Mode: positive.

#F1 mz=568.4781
peak 277.1418 11
peak 177.1111 6
peak 145.1117 10
peak 144.1094 51
peak 143.1061 100 C8H15O2+
peak 133.0852 24
peak 130.0936 7
peak 129.0906 15 C7H13O2+
peak 97.1006 4 C7H13+
peak 89.0591 30
peak 85.1004 7 C6H13+
peak 71.0849 11 C5H11+
peak 57.0697 5 C4H9+
-> Tentatively CCCCCCCCCCCCCCCCOCCOCCOCCOCCOCCOCCOCCO or a related isomer (C30H62O8, [M+NH4]+). Class: Organooxygen compounds. (p = 0.52). Retention 11.2 min.
Chance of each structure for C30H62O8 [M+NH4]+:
- CCCCCCCCCCCCCCCCOCCOCCOCCOCCOCCOCCOCCO (0.39)
- CCCCCCCCCCCCCCCOCC(C)OCCOCCOCCOCCOCCOCCO (0.04)
- none of these (0.57)

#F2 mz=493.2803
peak 413.3217 100 C22H46NaO5+ loss of SO3
peak 175.1476 4 C13H19+
peak 159.1162 5 C12H15+
peak 149.1320 5 C11H17+
peak 137.1330 5
peak 135.1166 5 C10H15+
peak 133.0856 5
peak 119.0857 4 C9H11+
peak 109.1008 6 C8H13+
peak 99.0807 5 C6H11O+
peak 95.0849 10 C7H11+
peak 93.0698 4 C7H9+
peak 81.0697 9 C6H9+
peak 69.0699 5 C5H9+
-> Tentative composition C22H46NaO8S+. (p = 0.68). Retention 11.7 min.
Chance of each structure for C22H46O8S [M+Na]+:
- CCCCCCCCCCCCCCOCCOCCOCCOCCOS(=O)(=O)O (0.17)
- CCCCCCCCCCCCCCCCOCC(O)COCC(O)COS(=O)(=O)O (in silico) (0.03)
- none of these (0.80)

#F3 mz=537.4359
peak 519.3078 8
peak 484.1320 9
peak 464.4646 8
peak 375.2334 9
peak 347.7497 8
peak 223.1158 13 C9H19O6+
peak 165.1110 25 C7H17O4+
peak 163.0963 15 C7H15O4+
peak 147.1161 8 C11H15+
peak 139.1109 10 C9H15O+
peak 133.0851 20
peak 121.1003 13 C9H13+
peak 117.0900 14 C6H13O2+
peak 109.1004 10 C8H13+
peak 104.0782 22
peak 103.0747 100 C5H11O2+
peak 103.0383 17 C4H7O3+
peak 95.0849 19 C7H11+
peak 89.0591 37
peak 87.0437 15 C4H7O2+
peak 85.1004 16 C6H13+
peak 81.0695 14 C6H9+
peak 71.0850 50 C5H11+
peak 69.0179 8
peak 59.0889 8
peak 59.0488 19 C3H7O+
peak 57.0698 19 C4H9+
peak 56.0137 8
-> Ion C29H61O8+, likely [M+H]+ of C29H60O8; structure open. Class: Organooxygen compounds. A better scan would help confirm this. (p = 0.78). Retention 10.8 min.
Chance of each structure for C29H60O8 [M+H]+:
- CCCCCCCCOCC(C)OCC(C)OCC(C)OCC(C)OCC(C)OCC(C)OCC(C)O (in silico) (0.10)
- none of these (0.90)

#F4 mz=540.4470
peak 536.3543 8
peak 522.3526 17
peak 500.1193 9
peak 437.4863 9
peak 400.7812 9
peak 384.1410 9
peak 326.9527 8
peak 288.1501 10
peak 246.1020 50
peak 245.0983 100
peak 238.7547 8
peak 185.0246 8
peak 177.1116 26
peak 171.1749 8
peak 151.1116 9 C10H15O+
peak 133.0854 70
peak 129.1241 8
peak 117.0907 19 C6H13O2+
peak 117.0535 15 C5H9O3+
peak 108.8570 9
peak 89.0591 72
peak 85.1010 25 C6H13+
peak 83.0851 10 C6H11+
peak 82.0967 7
peak 71.0852 52 C5H11+
peak 67.9773 7
peak 59.0492 17 C3H7O+
peak 57.0700 17 C4H9+
-> Ion C28H62NO8+, likely [M+NH4]+ of C28H58O8; structure open. Class: Organooxygen compounds. (p = 0.75). Retention 10.6 min.
Chance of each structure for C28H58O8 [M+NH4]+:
- CCCCCCCCCCCCCCOCCOCCOCCOCCOCCOCCOCCO (0.38)
- CCCCCCCCCCOCCOCCOCCOCCOCCOCCOCCOCCCC (0.06)
- CCCCCCCCOCCOCCOCCOCCOCCOCCOCCOCCCCCC (0.04)
- CCCCCCCOCCOCCOCCOCCOCCOCCOCCOCCCCCCC (0.04)
- CCCCCCCCCCCCOCCOCCOCCOCCOCCOCCOCCOCC (0.04)
- none of these (0.44)

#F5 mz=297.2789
peak 265.2516 58 C18H33O+ loss of CH4O
peak 247.2411 100 C18H31+ loss of CH6O2
peak 191.1786 16
peak 177.1630 20
peak 167.1423 9 C11H19O+
peak 163.1475 30 C12H19+
peak 153.1267 13 C10H17O+
peak 149.1318 39 C11H17+
peak 139.1111 16 C9H15O+
peak 137.1318 10 C10H17+
peak 135.1162 44 C10H15+
peak 129.0906 8 C7H13O2+
peak 125.1319 8 C9H17+
peak 125.0954 14 C8H13O+
peak 123.1162 16 C9H15+
peak 121.1005 29 C9H13+
peak 111.1162 24 C8H15+
peak 111.0798 14 C7H11O+
peak 109.1005 24 C8H13+
peak 107.0849 14 C8H11+
peak 97.1005 37 C7H13+
peak 97.0641 14 C6H9O+
peak 95.0849 31 C7H11+
peak 85.1005 11 C6H13+
peak 83.0850 28 C6H11+
peak 81.0693 19 C6H9+
peak 71.0850 14 C5H11+
peak 69.0694 20 C5H9+
-> Ion C19H37O2+, likely [M+H]+ of C19H36O2; structure open. Class: Fatty Acyls. (p = 0.84). Retention 10.6 min.

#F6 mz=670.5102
peak 283.2617 54 C18H35O2+
peak 133.0850 6
peak 117.0537 5 C5H9O3+
peak 115.0746 100 C6H11O2+
peak 89.0589 11 C4H9O2+
-> Tentatively CCCCCCCCCCCCCCCC(=O)OCCOCCOCCOCCOCCOCCOCCOCCOCCO or a related isomer (C34H68O11, [M+NH4]+). (p = 0.52). Retention 10.8 min.
Chance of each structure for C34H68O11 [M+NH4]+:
- CCCCCCCCCCCCCCCC(=O)OCCOCCOCCOCCOCCOCCOCCOCCOCCO (0.41)
- CCCCCCCCCCCCOCCOCCOCCOCCOCCOCCOCCOCCOCCOC(=O)CCC (0.11)
- none of these (0.48)

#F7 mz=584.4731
peak 517.4965 4
peak 484.2625 5
peak 420.1042 4
peak 349.7612 4
peak 340.9508 5
peak 221.1399 6
peak 177.1117 20 C8H17O4+
peak 164.9283 4
peak 133.0853 87
peak 129.0904 4 C7H13O2+
peak 124.9537 4
peak 117.0910 7 C6H13O2+
peak 107.0701 7 C4H11O3+
peak 89.0592 100 C4H9O2+
peak 87.0438 4 C4H7O2+
peak 85.1007 19 C6H13+
peak 71.0851 20 C5H11+
peak 59.0491 10 C3H7O+
peak 57.0701 5 C4H9+
-> Tentatively CCCCCCCCCCCCCCOCCOCCOCCOCCOCCOCCOCCOCCO or a related isomer (C30H62O9, [M+NH4]+). Class: Organooxygen compounds. (p = 0.52). Retention 10.7 min.
Chance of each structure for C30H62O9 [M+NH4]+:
- CCCCCCCCCCCCCCOCCOCCOCCOCCOCCOCCOCCOCCO (0.42)
- none of these (0.58)

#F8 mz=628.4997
peak 177.1112 22 C8H17O4+
peak 133.0853 92
peak 131.0694 4 C6H11O3+
peak 117.0902 10 C6H13O2+
peak 117.0539 4 C5H9O3+
peak 111.1167 5 C8H15+
peak 107.0696 12 C4H11O3+
peak 97.1006 5 C7H13+
peak 89.0591 100 C4H9O2+
peak 87.0436 6 C4H7O2+
peak 85.1008 18 C6H13+
peak 73.0645 8 C4H9O+
peak 71.0850 20 C5H11+
peak 57.0697 9 C4H9+
-> Ion C32H70NO10+, likely [M+NH4]+ of C32H66O10; structure open. Class: Organooxygen compounds. (p = 0.96). Retention 10.7 min.
Chance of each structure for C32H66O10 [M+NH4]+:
- CCCCCCCCCCCCCCOCCOCCOCCOCCOCCOCCOCCOCCOCCO (0.30)
- none of these (0.70)

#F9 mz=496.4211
peak 464.2758 15
peak 429.0367 8
peak 419.0573 10
peak 293.0881 9
peak 283.1738 10 C12H27O7+
peak 210.8130 8
peak 207.0985 8
peak 202.0754 10
peak 201.0727 39
peak 183.0222 8
peak 177.1102 16
peak 148.0737 9
peak 133.0853 59
peak 117.0903 54 C6H13O2+
peak 97.1003 18 C7H13+
peak 95.0844 14 C7H11+
peak 89.0590 54
peak 85.1005 18 C6H13+
peak 71.0850 100 C5H11+
peak 60.9244 7
peak 59.9861 7
peak 59.0489 32 C3H7O+
peak 59.0096 8
peak 57.0696 37 C4H9+
-> Tentatively 3,6,9,12,15,18-Hexaoxadotriacontan-1-ol, CCCCCCCCCCCCCCOCCOCCOCCOCCOCCOCCO or a related isomer (C26H54O7, [M+NH4]+). Class: Organooxygen compounds. (p = 0.51). Retention 10.6 min.
Chance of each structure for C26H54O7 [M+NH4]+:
- 3,6,9,12,15,18-Hexaoxadotriacontan-1-ol, CCCCCCCCCCCCCCOCCOCCOCCOCCOCCOCCO (0.34)
- CCCCCCCCCCCCCOCC(C)OCCOCCOCCOCCOCCO (in silico) (0.03)
- CCCCCCCCCCCCC(C)OCCOCCOCCOCCOCCOCCO (in silico) (0.03)
- none of these (0.60)

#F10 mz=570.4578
peak 260.1738 12
peak 177.1112 22 C8H17O4+
peak 134.0707 5
peak 133.0852 84
peak 117.0906 7 C6H13O2+
peak 111.1164 5 C8H15+
peak 107.0695 9 C4H11O3+
peak 97.1007 4 C7H13+
peak 89.0591 100 C4H9O2+
peak 87.0431 6 C4H7O2+
peak 85.1006 17 C6H13+
peak 71.0850 18 C5H11+
peak 57.0694 8 C4H9+
-> Tentatively CCCCCCCCCCCCCOCCOCCOCCOCCOCCOCCOCCOCCO or a related isomer (C29H60O9, [M+NH4]+). Class: Organooxygen compounds. (p = 0.52). Retention 11.5 min.
Chance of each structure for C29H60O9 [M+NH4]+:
- CCCCCCCCCCCCCOCCOCCOCCOCCOCCOCCOCCOCCO (0.26)
- CC(C)CCCCCCCCCCOCCOCCOCCOCCOCCOCCOCCOCCO (0.10)
- none of these (0.64)

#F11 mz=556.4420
peak 177.1114 23 C8H17O4+
peak 133.0853 85
peak 131.0697 4 C6H11O3+
peak 117.0902 9 C6H13O2+
peak 107.0695 9 C4H11O3+
peak 99.1163 5 C7H15+
peak 89.0591 100 C4H9O2+
peak 87.0437 5 C4H7O2+
peak 85.1006 18 C6H13+
peak 73.0646 6 C4H9O+
peak 71.0850 21 C5H11+
peak 57.0695 7 C4H9+
-> Tentatively Octaethylene glycol monododecyl ether, CCCCCCCCCCCCOCCOCCOCCOCCOCCOCCOCCOCCO or a related isomer (C28H58O9, [M+NH4]+). Class: Organooxygen compounds. (p = 0.53). Retention 10.9 min.
Chance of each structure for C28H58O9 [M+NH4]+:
- Octaethylene glycol monododecyl ether, CCCCCCCCCCCCOCCOCCOCCOCCOCCOCCOCCOCCO (0.42)
- none of these (0.58)

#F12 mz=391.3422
peak 195.1219 20 C8H19O5+
peak 177.1114 7
peak 151.0957 11 C6H15O4+
peak 134.0885 4
peak 133.0853 57
peak 107.0696 13 C4H11O3+
peak 90.0623 4
peak 89.0591 100
peak 85.1006 18 C6H13+
peak 71.0850 19 C5H11+
peak 57.0694 9 C4H9+
-> Tentatively 2-[2-[2-(2-tetradecoxyethoxy)ethoxy]ethoxy]ethanol, CCCCCCCCCCCCCCOCCOCCOCCOCCO or a related isomer (C22H46O5, [M+H]+). Class: Organooxygen compounds. (p = 0.64). Retention 10.7 min.
Chance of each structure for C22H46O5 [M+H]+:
- 2-[2-[2-(2-tetradecoxyethoxy)ethoxy]ethoxy]ethanol, CCCCCCCCCCCCCCOCCOCCOCCOCCO (0.64)
- none of these (0.36)

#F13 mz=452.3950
peak 420.2510 7
peak 239.1480 24 C10H23O6+
peak 195.1221 7 C8H19O5+
peak 177.1118 17
peak 151.0963 11 C6H15O4+
peak 133.0853 82
peak 111.1171 4 C8H15+
peak 107.0698 4 C4H11O3+
peak 97.1006 7 C7H13+
peak 89.0591 100
peak 85.1008 18 C6H13+
peak 71.0851 19 C5H11+
peak 57.0699 9 C4H9+
-> Tentatively CCCCCCCCCCCCCCOCCOCCOCCOCCOCCO or a related isomer (C24H50O6, [M+NH4]+). Class: Organooxygen compounds. (p = 0.55). Retention 10.7 min.
Chance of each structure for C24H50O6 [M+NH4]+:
- CCCCCCCCCCCCCCOCCOCCOCCOCCOCCO (0.55)
- none of these (0.45)

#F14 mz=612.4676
peak 587.2776 7
peak 514.1008 7
peak 505.3245 7
peak 493.0085 7
peak 370.3097 10
peak 369.3087 10
peak 330.6754 6
peak 316.0658 6
peak 315.8463 8
peak 280.1732 11 C12H26NO6+
peak 263.9332 7
peak 197.8232 7
peak 175.0953 14 C8H15O4+
peak 171.8639 6
peak 169.0671 7
peak 133.0851 25
peak 131.0693 15 C6H11O3+
peak 128.8245 6
peak 117.0898 13 C6H13O2+
peak 117.0539 100 C5H9O3+
peak 115.0863 34
peak 115.0742 10 C6H11O2+
peak 89.0591 32 C4H9O2+
peak 87.0434 68 C4H7O2+
peak 85.1006 30 C6H13+
peak 71.0851 51 C5H11+
peak 59.0489 15 C3H7O+
peak 57.0698 13 C4H9+
-> Tentative composition C31H66NO10+. A better scan would help confirm this. (p = 0.88). Retention 10.8 min.

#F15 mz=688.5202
peak 602.4970 6
peak 408.6597 6
peak 332.9245 5
peak 257.2473 6 C16H33O2+
peak 242.0836 6
peak 225.1264 6 C16H17O+
peak 177.1124 18
peak 173.0785 5
peak 133.0852 82
peak 117.0905 14 C6H13O2+
peak 107.0696 10 C4H11O3+
peak 89.0591 100 C4H9O2+
peak 87.0438 8 C4H7O2+
peak 85.1010 18 C6H13+
peak 81.9310 5
peak 74.9647 5
peak 73.0647 10 C4H9O+
peak 71.0854 11 C5H11+
peak 57.0697 6 C4H9+
-> Tentatively CCCCCCCCCCCCOCCOCCOCCOCCOCCOCCOCCOCCOCCOCCOCCO or a related isomer (C34H70O12, [M+NH4]+). (p = 0.55). Retention 11.0 min.
Chance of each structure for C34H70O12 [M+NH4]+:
- CCCCCCCCCCCCOCCOCCOCCOCCOCCOCCOCCOCCOCCOCCOCCO (0.55)
- none of these (0.45)

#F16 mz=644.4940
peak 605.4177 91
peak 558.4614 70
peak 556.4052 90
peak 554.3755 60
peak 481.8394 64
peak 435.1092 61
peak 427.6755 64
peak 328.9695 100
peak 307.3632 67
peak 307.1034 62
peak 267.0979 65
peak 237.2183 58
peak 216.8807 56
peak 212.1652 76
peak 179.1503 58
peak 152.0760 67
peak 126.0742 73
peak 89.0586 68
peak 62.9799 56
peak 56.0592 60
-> Tentative composition C32H70NO11+. A better scan would help confirm this. Some main peaks are unassigned, so the spectrum may be mixed. Retention 10.9 min.

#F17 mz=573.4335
peak 573.4327 100 C30H62NaO8+ (precursor)
peak 135.1158 1 C10H15+
peak 123.1162 1 C9H15+
peak 121.1005 1 C9H13+
peak 109.1007 1 C8H13+
peak 95.0846 1 C7H11+
peak 83.0852 1 C6H11+
peak 81.0695 1 C6H9+
-> Ion C30H62NaO8+, likely [M+Na]+ of C30H62O8; structure open. Another ion of the same compound would help confirm this. (p = 0.72). Retention 11.1 min.

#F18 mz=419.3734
peak 283.2622 4
peak 195.1220 19 C8H19O5+
peak 177.1114 7
peak 153.0539 9
peak 151.0958 11 C6H15O4+
peak 134.0886 5
peak 133.0853 55
peak 129.0904 5 C7H13O2+
peak 115.0747 8 C6H11O2+
peak 107.0696 15 C4H11O3+
peak 97.1004 5 C7H13+
peak 90.0625 4
peak 89.0591 100
peak 85.1006 19 C6H13+
peak 71.0850 17 C5H11+
peak 57.0695 9 C4H9+
-> Likely 2-[2-[2-(2-hexadecoxyethoxy)ethoxy]ethoxy]ethanol, CCCCCCCCCCCCCCCCOCCOCCOCCOCCO or a close isomer (C24H50O5, [M+H]+). Class: Organooxygen compounds. (p = 0.74). Retention 11.2 min.
Chance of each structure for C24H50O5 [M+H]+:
- 2-[2-[2-(2-hexadecoxyethoxy)ethoxy]ethoxy]ethanol, CCCCCCCCCCCCCCCCOCCOCCOCCOCCO (0.74)
- none of these (0.26)

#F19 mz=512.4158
peak 327.1994 6 C14H31O8+
peak 257.2451 4
peak 177.1113 21 C8H17O4+
peak 133.0853 80
peak 117.0902 5 C6H13O2+
peak 107.0695 7 C4H11O3+
peak 99.1161 6 C7H15+
peak 97.1003 4 C7H13+
peak 89.0592 100 C4H9O2+
peak 87.0436 4 C4H7O2+
peak 85.1006 17 C6H13+
peak 73.0642 5 C4H9O+
peak 71.0851 19 C5H11+
peak 57.0695 8 C4H9+
-> Tentatively Dodecylheptaglycol, CCCCCCCCCCCCOCCOCCOCCOCCOCCOCCOCCO or a related isomer (C26H54O8, [M+NH4]+). Class: Organooxygen compounds. (p = 0.69). Retention 10.8 min.
Chance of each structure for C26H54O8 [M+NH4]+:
- Dodecylheptaglycol, CCCCCCCCCCCCOCCOCCOCCOCCOCCOCCOCCO (0.69)
- none of these (0.31)

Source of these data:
Source given for the study: environmental samples
Instrument: LTQ Orbitrap Elite
Method: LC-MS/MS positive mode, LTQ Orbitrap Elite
Site: Tijuana River
Extract: PPL solid-phase extraction
Setting: river water (Tijuana River)
Latitude and longitude as deposited: 32.55 N, 117.08 W
Material: seawater or river water
Study: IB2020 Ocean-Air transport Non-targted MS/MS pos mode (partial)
